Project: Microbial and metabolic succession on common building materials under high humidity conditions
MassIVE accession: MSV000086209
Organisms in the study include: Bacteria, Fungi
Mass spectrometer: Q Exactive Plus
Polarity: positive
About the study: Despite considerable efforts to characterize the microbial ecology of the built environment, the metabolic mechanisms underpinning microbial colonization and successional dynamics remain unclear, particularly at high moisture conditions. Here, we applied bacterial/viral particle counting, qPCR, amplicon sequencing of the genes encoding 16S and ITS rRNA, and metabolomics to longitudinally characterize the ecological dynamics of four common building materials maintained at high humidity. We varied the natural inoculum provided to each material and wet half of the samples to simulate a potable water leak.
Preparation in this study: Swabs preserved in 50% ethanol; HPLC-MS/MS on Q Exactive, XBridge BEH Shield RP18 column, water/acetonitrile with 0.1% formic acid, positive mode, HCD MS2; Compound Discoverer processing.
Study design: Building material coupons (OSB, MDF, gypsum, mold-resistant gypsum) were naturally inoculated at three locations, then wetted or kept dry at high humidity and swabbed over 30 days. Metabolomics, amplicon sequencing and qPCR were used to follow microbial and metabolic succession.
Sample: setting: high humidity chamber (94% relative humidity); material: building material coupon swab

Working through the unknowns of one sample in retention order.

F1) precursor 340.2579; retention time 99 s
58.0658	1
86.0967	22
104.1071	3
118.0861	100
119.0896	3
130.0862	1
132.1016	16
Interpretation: Tentative composition C18H34N3O3+.
Peak assignments: 86.0967: C5H12N+ | 118.0861: C5H12NO2+ | 132.1016: C6H14NO2+

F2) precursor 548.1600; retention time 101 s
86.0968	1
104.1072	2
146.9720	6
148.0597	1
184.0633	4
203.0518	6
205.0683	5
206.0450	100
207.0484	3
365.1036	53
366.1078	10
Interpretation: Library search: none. Ranked ion formulas (unconfirmed): C21H31N3O12P+, score 0.08.

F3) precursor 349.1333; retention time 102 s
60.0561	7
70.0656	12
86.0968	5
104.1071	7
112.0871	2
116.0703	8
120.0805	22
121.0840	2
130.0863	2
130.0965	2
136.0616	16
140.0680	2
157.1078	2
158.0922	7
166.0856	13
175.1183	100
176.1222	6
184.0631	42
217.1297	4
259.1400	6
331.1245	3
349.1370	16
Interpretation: Tentative composition C12H21N4O8+. A better scan would help confirm this.
Peak assignments: 70.0656: C4H8N+ | 86.0968: C5H12N+ | 104.1071: C5H14NO+ | 116.0703: C5H10NO2+ | 120.0805: C8H10N+ | 158.0922: C6H12N3O2+ | 166.0856: C9H12NO2+ | 175.1183: C6H15N4O2+ | 184.0631: C11H8N2O+• | 259.1400: C10H19N4O4+ (C2H2O4 lost) | 349.1370: precursor
Ranked candidates for C12H20N4O8 [M+H]+: N=C(N)NCCCC(NC(=O)C(O)(CC(=O)O)CC(=O)O)C(=O)O: 0.11 | other: 0.89

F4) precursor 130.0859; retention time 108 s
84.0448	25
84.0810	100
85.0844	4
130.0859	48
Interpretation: [M+H]+ of C6H11NO2; best candidate, uncertain: Pipecolic acid, O=C(O)C1CCCCN1.
Peak assignments: 84.0448: C4H6NO+ (C2H6O lost) | 84.0810: C5H10N+ (CH2O2 lost) | 130.0859: precursor
Ranked candidates for C6H11NO2 [M+H]+: Pipecolic acid, O=C(O)C1CCCCN1: 0.70 | other: 0.30

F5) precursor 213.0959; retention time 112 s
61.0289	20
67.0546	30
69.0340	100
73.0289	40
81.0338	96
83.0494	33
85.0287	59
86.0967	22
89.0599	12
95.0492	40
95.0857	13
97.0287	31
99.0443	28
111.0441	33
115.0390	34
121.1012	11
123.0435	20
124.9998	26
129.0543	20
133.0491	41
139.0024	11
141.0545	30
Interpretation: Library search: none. Formula: undetermined. Low-mass fragments fit 121.1012 C9H13+, 111.0441 C6H7O2+, 99.0443 C5H7O2+, 97.0287 C5H5O2+, 95.0857 C7H11+, 95.0492 C6H7O+, 89.0599 C4H9O2+, 85.0287 C4H5O2+, 83.0494 C5H7O+, 81.0338 C5H5O+, 73.0289 C3H5O2+, 69.0340 C4H5O+, 67.0546 C5H7+, 61.0289 C2H5O2+.

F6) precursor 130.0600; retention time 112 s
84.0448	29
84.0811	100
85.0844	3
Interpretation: Tentative composition C4H8N3O2+. A better scan would help confirm this. Much of the strong signal is not assigned to this ion.

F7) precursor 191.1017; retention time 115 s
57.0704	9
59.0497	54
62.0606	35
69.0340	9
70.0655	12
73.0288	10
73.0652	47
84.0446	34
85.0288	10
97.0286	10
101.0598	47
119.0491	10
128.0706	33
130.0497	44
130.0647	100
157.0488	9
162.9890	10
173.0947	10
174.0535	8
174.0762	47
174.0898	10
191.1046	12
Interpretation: Likely formula C7H14N2O4 ([M+H]+, ion C7H15N2O4+).
Peak assignments: 57.0704: C4H9+ | 59.0497: C3H7O+ | 62.0606: C2H8NO+ | 69.0340: C4H5O+ | 70.0655: C4H8N+ | 73.0288: C3H5O2+ | 73.0652: C4H9O+ | 84.0446: C4H6NO+ | 85.0288: C4H5O2+ | 97.0286: C5H5O2+ (C2H10N2O2 lost) | 101.0598: C5H9O2+ (C2H6N2O2 lost) | 128.0706: C6H10NO2+ (CH5NO2 lost) | 130.0497: C5H8NO3+ (C2H7NO lost) | 174.0762: C7H12NO4+ (NH3 lost) | 191.1046: precursor
Ranked candidates for C7H14N2O4 [M+H]+: 2-amino-5-(2-aminoethoxy)-5-oxopentanoic acid, NCCOC(=O)CCC(N)C(=O)O: 0.20 | n5-(2-hydroxyethyl)-l-glutamine, NC(CCC(=O)NCCO)C(=O)O: 0.17 | other: 0.63

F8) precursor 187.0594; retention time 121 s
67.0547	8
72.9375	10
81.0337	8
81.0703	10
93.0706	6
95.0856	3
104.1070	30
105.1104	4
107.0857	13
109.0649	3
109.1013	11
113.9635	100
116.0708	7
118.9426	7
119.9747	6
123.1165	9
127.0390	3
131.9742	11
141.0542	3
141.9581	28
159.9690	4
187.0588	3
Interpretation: Tentative composition C8H11O5+. A better scan would help confirm this. Much of the strong signal is not assigned to this ion.
